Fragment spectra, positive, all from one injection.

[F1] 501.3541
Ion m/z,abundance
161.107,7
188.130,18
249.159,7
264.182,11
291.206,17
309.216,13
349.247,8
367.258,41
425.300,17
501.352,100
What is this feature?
Candidate ion formulas, none certain: C26H49N2O7+ (84% of fragment height). Assuming C26H49N2O7+: assigned ions: 425.300 C23H41N2O5+, 367.258 C20H35N2O4+, 309.216 C17H29N2O3+, 249.159 C14H21N2O2+, 161.107 C10H13N2+. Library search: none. Retention 7.0 min.

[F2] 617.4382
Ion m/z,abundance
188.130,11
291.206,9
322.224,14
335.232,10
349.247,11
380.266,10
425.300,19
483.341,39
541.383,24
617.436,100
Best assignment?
No confident formula. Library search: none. Retention 6.8 min.

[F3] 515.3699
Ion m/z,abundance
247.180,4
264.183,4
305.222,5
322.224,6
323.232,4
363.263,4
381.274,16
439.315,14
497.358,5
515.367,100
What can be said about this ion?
Losses from the precursor: H2O to 497.358. No confident formula. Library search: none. Retention 6.2 min.

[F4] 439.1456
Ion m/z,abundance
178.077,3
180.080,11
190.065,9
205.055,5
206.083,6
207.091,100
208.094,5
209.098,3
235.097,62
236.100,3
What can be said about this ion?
No confident formula. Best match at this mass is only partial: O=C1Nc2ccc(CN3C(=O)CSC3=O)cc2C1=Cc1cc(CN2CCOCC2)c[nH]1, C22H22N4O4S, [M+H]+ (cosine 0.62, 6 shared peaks). Retention 7.5 min.

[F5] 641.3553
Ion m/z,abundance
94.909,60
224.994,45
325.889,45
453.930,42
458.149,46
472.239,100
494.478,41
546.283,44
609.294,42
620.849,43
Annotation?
Ion formula C34H49N4O8+; adduct and structure open. This ion alone may not settle the call. Retention 5.2 min.

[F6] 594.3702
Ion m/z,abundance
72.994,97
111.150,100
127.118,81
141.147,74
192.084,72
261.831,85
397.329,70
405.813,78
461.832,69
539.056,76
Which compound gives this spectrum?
Ion formula C25H56NO14+; adduct and structure open. A better scan would help confirm this. Much of the strong signal is not assigned to this ion. Retention 3.8 min.

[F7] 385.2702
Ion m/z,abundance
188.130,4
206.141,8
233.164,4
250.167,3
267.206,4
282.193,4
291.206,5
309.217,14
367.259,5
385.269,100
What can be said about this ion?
Ion formula probably C20H37N2O5+. Retention 5.4 min.
Peaks:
  m/z 188.130 C12H16N2+•
  m/z 206.141 C12H18N2O+•
  m/z 250.167 C14H22N2O2+•
  m/z 267.206 C15H27N2O2+
  m/z 282.193 C15H26N2O3+•
  m/z 291.206 C17H27N2O2+
  m/z 309.217 C17H29N2O3+
  m/z 385.269 precursor

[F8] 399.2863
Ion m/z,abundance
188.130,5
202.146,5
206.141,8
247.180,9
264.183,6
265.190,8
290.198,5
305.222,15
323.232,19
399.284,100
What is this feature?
Candidate ion formulas, none certain: C21H39N2O5+ (81% of fragment height). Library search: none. Retention 6.1 min.

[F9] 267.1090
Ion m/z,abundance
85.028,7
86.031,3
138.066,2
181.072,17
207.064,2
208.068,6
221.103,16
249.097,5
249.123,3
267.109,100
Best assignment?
[M+H]+ of C11H14N4O4; best candidate, uncertain: 1-(3-carboxypropyl)-3,7-dimethylxanthine, Cn1cnc2c1c(=O)n(CCCC(=O)O)c(=O)n2C. Class: Imidazopyrimidines. Retention 3.2 min.
Peaks:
  m/z 85.028 C4H5O2+
  m/z 138.066 C6H8N3O+
  m/z 181.072 C7H9N4O2+
  m/z 221.103 C10H13N4O2+
  m/z 249.097 C11H13N4O3+
  m/z 267.109 precursor
Ranked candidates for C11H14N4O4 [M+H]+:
  1-(3-carboxypropyl)-3,7-dimethylxanthine, Cn1cnc2c1c(=O)n(CCCC(=O)O)c(=O)n2C, p=0.59
  something else, p=0.41

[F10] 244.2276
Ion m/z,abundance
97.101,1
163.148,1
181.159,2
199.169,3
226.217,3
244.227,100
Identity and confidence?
C14H30NO2+; most likely C14H29NO2 as [M+H]+. No structure assigned. Retention 5.9 min.
Peaks:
  m/z 97.101 C7H13+
  m/z 163.148 C12H19+
  m/z 181.159 C12H21O+
  m/z 199.169 C12H23O2+
  m/z 226.217 C14H28NO+
  m/z 244.227 precursor

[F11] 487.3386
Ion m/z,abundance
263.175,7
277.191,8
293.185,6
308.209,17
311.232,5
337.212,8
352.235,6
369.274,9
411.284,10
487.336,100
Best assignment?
No confident formula. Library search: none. Retention 5.1 min.

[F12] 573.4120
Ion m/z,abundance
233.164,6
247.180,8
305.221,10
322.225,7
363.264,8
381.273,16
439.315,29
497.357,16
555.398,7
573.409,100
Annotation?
Losses from the precursor: H2O to 555.398. No confident formula. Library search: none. Retention 6.8 min.

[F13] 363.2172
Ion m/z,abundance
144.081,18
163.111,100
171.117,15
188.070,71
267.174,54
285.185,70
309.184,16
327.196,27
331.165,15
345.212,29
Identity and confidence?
C21H31O5+; most likely C21H30O5 as [M+H]+. No structure assigned. Class: Steroids and steroid derivatives. Retention 5.1 min.
Peaks:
  m/z 163.111 C11H15O+
  m/z 171.117 C13H15+
  m/z 267.174 C19H23O+
  m/z 285.185 C19H25O2+
  m/z 309.184 C21H25O2+
Ranked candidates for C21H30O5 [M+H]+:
  CC12CCC(=O)C=C1CCC1C2C(=O)CC2(C)C1CCC2(O)C(O)CO, p=0.16
  CC12CCC(=O)C=C1CCC1C2C(=O)CC2(C)C(C(O)CO)CCC12O, p=0.05
  CC(=O)C1C(O)C(O)C2C3CCC4=CC(=O)CCC4(C)C3C(O)CC12C, p=0.04
  CC(=O)C1(O)CCC2C3CC4OC45CC(=O)CCC5(C)C3C(O)CC21C, p=0.04
  something else, p=0.71

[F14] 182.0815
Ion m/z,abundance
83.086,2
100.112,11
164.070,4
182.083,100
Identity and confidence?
Ion formula C9H12NO3+; adduct and structure open. A better scan would help confirm this. Retention 4.8 min.

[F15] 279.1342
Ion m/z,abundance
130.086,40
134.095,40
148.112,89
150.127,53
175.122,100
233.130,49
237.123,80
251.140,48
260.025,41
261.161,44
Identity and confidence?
Losses from the precursor: C2H2O to 237.123. Small ions: 150.127 C10H16N+, 148.112 C10H14N+, 130.086 C6H12NO2+. No confident formula. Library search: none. Retention 4.6 min.

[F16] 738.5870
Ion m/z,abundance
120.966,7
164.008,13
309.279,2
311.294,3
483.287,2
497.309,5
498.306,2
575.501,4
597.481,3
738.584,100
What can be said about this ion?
Probably HexCer 35:0;O2, C41H81NO8, as [M+Na]+. A better scan would help confirm this. Retention 13.2 min.
Peaks:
  m/z 311.294 C20H39O2+
  m/z 738.584 precursor

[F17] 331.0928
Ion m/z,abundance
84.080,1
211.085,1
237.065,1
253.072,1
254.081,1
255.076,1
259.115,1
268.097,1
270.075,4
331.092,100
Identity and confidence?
[M+H]+ of C16H14N2O6; best candidate, uncertain: COC(=O)c1c(C)nc(C)c(C(=O)O)c1-c1ccccc1[N+](=O)[O-]. Retention 3.8 min.
Peaks:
  m/z 211.085 C13H11N2O+
  m/z 237.065 C14H9N2O2+
  m/z 253.072 C15H11NO3+•
  m/z 254.081 C15H12NO3+
  m/z 255.076 C14H11N2O3+
  m/z 270.075 C15H12NO4+
  m/z 331.092 precursor
Ranked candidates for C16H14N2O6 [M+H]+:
  COC(=O)c1c(C)nc(C)c(C(=O)O)c1-c1ccccc1[N+](=O)[O-], p=0.69
  something else, p=0.31

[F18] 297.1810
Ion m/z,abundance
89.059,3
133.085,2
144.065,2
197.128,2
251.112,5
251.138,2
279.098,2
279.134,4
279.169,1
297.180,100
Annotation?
Ion formula probably C15H25N2O4+. Retention 2.9 min.
Peaks:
  m/z 144.065 C6H10NO3+
  m/z 197.128 C10H17N2O2+
  m/z 251.138 C13H19N2O3+
  m/z 279.169 C15H23N2O3+
  m/z 297.180 precursor

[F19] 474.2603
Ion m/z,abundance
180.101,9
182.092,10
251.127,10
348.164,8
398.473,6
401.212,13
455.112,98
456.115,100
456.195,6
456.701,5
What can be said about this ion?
Ion formula probably C25H36N3O6+. A better scan would help confirm this. Retention 5.6 min.

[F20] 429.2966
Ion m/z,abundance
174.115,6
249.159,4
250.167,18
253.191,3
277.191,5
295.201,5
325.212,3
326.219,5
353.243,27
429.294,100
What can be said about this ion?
Ion formula probably C22H41N2O6+. Retention 5.6 min.
Peaks:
  m/z 174.115 C11H14N2+•
  m/z 250.167 C14H22N2O2+•
  m/z 253.191 C14H25N2O2+
  m/z 295.201 C16H27N2O3+
  m/z 326.219 C17H30N2O4+•
  m/z 353.243 C19H33N2O4+
  m/z 429.294 precursor

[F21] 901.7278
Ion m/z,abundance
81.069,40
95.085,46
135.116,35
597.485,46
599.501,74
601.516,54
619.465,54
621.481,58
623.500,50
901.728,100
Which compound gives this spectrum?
Small ions: 135.116 C10H15+, 95.085 C7H11+, 81.069 C6H9+. No confident formula. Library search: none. Retention 13.8 min.

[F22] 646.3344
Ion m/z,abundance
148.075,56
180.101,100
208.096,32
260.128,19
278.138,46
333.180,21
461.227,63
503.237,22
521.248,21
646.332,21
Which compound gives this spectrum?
Candidate ion formulas, none certain: C33H48N3O10+ (97% of fragment height). Top candidate: [M+H]+ of C33H47N3O10. Assuming C33H48N3O10+: peaks explained: 521.248 C26H37N2O9+, 503.237 C26H35N2O8+, 461.227 C24H33N2O7+, 333.180 C18H25N2O4+, 278.138 C15H20NO4+, 260.128 C15H18NO3+, 208.096 C11H14NO3+, 180.101 C10H14NO2+, 148.075 C9H10NO+. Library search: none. Retention 6.4 min.

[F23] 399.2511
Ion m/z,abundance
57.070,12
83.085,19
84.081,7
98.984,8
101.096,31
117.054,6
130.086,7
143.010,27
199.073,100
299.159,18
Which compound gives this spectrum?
[M+H]+ of C18H39O7P, probably Tri(butoxyethyl)phosphate, CCCCOCCOP(=O)(OCCOCCCC)OCCOCCCC. Class: Organic phosphoric acids and derivatives. Retention 14.2 min.
Peaks:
  m/z 57.070 C4H9+
  m/z 83.085 C6H11+
  m/z 98.984 H4O4P+
  m/z 101.096 C6H13O+
  m/z 117.054 C5H9O3+
  m/z 143.010 C2H8O5P+
  m/z 199.073 C6H16O5P+
Ranked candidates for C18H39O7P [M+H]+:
  Tri(butoxyethyl)phosphate, CCCCOCCOP(=O)(OCCOCCCC)OCCOCCCC, p=0.86
  something else, p=0.14

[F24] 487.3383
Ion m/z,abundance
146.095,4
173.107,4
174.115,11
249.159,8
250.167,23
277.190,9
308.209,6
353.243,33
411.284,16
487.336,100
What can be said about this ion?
Candidate ion formulas, none certain: C25H47N2O7+ (83% of fragment height). Top candidate: [M+H]+ of C25H46N2O7. Assuming C25H47N2O7+: fragments: 411.284 C22H39N2O5+, 353.243 C19H33N2O4+, 249.159 C14H21N2O2+, 173.107 C11H13N2+, 146.095 C10H12N+. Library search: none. Retention 6.4 min.

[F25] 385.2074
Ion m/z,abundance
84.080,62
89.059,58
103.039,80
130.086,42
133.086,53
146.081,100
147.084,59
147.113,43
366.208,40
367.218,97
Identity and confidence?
Small ions: 147.113 C6H15N2O2+, 146.081 C6H12NO3+, 133.086 C6H13O3+, 130.086 C6H12NO2+, 103.039 C4H7O3+, 89.059 C4H9O2+, 84.080 C5H10N+. Possible markers: 133.086 (polyethylene glycol unit), 89.059 (polyethylene glycol unit), 84.080 (lysine or pipecolate immonium). No confident formula. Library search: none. Retention 2.9 min.

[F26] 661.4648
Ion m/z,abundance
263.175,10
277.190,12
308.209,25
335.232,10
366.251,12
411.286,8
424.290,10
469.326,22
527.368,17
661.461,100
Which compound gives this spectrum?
No confident formula. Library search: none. Retention 7.1 min.

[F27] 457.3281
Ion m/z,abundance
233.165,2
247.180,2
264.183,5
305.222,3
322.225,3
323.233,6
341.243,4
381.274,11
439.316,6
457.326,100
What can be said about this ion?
Ion formula probably C24H45N2O6+. Retention 5.6 min.
Peaks:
  m/z 233.165 C14H21N2O+
  m/z 247.180 C15H23N2O+
  m/z 264.183 C15H24N2O2+•
  m/z 322.225 C18H30N2O3+•
  m/z 323.233 C18H31N2O3+
  m/z 341.243 C18H33N2O4+
  m/z 381.274 C21H37N2O4+
  m/z 439.316 C24H43N2O5+
  m/z 457.326 precursor

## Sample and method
Source given for the study: environmental samples
Mass spectrometer: LTQ Orbitrap Elite
Material: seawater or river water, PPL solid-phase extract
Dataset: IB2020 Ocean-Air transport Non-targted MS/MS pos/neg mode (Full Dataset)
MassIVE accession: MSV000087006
